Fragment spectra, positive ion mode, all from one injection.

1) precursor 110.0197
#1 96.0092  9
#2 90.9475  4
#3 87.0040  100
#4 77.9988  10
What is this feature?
Likely magnesium adduct ion: MgC2H4N3O+. It comes off at 4.5 min.

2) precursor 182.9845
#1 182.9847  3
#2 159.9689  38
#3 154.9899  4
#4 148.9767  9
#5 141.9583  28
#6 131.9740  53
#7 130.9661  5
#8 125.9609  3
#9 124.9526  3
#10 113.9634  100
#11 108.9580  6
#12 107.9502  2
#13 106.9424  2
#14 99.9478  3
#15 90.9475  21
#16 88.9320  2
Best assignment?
Likely iron adduct ion: FeC5H7N2O2+. It comes off at 4.5 min.

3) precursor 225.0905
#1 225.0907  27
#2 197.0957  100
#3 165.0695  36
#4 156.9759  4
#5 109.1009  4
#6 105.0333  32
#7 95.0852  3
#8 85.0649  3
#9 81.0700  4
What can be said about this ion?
Tentatively methyl 2-hydroxy-2,2-diphenylacetate, COC(=O)C(O)(c1ccccc1)c1ccccc1 (C15H14O3, [M+H-H2O]+). It comes off at 4.6 min.
Peak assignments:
  105.0333 = C7H5O+
  165.0695 = C13H9+
  197.0957 = C14H13O+
  225.0907 = precursor
Possible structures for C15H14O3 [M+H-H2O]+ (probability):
  methyl 2-hydroxy-2,2-diphenylacetate, COC(=O)C(O)(c1ccccc1)c1ccccc1 0.67
  not listed 0.33

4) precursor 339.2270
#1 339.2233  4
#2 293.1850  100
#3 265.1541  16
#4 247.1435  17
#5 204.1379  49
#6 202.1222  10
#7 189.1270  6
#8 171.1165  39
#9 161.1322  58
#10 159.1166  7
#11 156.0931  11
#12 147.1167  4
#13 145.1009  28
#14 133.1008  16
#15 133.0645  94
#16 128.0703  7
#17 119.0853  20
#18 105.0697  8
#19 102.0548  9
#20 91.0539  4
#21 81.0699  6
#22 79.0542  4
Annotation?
Ion formula probably C18H31N2O4+. It comes off at 4.6 min.
Peak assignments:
  79.0542 = C6H7+
  81.0699 = C6H9+
  91.0539 = C7H7+
  102.0548 = C4H8NO2+
  105.0697 = C8H9+
  119.0853 = C9H11+
  128.0703 = C6H10NO2+
  133.0645 = C9H9O+
  133.1008 = C10H13+
  145.1009 = C11H13+
  147.1167 = C11H15+
  156.0931 = C12H12+•
  159.1166 = C12H15+
  161.1322 = C12H17+
  171.1165 = C13H15+
  189.1270 = C13H17O+
  204.1379 = C13H18NO+
  265.1541 = C14H21N2O3+
  293.1850 = C16H25N2O3+
  339.2233 = precursor

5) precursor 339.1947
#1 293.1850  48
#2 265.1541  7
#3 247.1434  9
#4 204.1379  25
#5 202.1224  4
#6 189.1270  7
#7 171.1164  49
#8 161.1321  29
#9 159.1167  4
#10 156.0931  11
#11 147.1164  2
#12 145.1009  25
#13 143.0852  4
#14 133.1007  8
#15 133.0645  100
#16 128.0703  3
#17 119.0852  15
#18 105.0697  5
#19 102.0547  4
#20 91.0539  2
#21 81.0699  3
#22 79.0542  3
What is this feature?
Ion formula C22H27O3+; adduct and structure open. Class: Benzene and substituted derivatives. A better scan would help confirm this. It comes off at 4.6 min.
Peak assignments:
  105.0697 = C8H9+
  119.0852 = C9H11+
  133.0645 = C9H9O+
  133.1007 = C10H13+
  145.1009 = C11H13+
  156.0931 = C12H12+•
  159.1167 = C12H15+
  161.1321 = C12H17+
  171.1164 = C13H15+
  189.1270 = C13H17O+

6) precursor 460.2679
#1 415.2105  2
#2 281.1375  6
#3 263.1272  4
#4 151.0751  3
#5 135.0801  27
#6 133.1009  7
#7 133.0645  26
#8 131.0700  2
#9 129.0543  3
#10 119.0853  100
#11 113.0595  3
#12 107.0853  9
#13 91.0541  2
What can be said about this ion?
C26H38NO6+; most likely C26H34O6 as [M+NH4]+. No structure assigned. A better scan would help confirm this. It comes off at 4.7 min.
Peak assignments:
  107.0853 = C8H11+
  119.0853 = C9H11+
  133.0645 = C9H9O+
  133.1009 = C10H13+
  135.0801 = C9H11O+
  263.1272 = C15H19O4+
  281.1375 = C15H21O5+

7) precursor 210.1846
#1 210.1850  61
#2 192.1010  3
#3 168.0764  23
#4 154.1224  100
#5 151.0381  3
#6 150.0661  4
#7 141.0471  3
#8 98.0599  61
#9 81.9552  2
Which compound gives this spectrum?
C13H24NO+; most likely C13H23NO as [M+H]+. No structure assigned. It comes off at 4.7 min.
Peak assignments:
  98.0599 = C5H8NO+
  154.1224 = C9H16NO+
  210.1850 = precursor

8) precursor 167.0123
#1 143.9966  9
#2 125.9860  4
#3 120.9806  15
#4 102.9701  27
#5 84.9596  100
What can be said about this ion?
Likely inorganic or metal-containing ion. It comes off at 4.8 min.

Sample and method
Sample origin: Homo sapiens
Mass spectrometer: Q Exactive
Preparation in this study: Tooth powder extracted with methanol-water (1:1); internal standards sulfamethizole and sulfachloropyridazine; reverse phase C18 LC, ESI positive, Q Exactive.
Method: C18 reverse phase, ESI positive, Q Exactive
Extract: methanol-water (1:1)
Material: tooth powder
Clinical group: no disease reported
Data set: phase2 1000 teeth
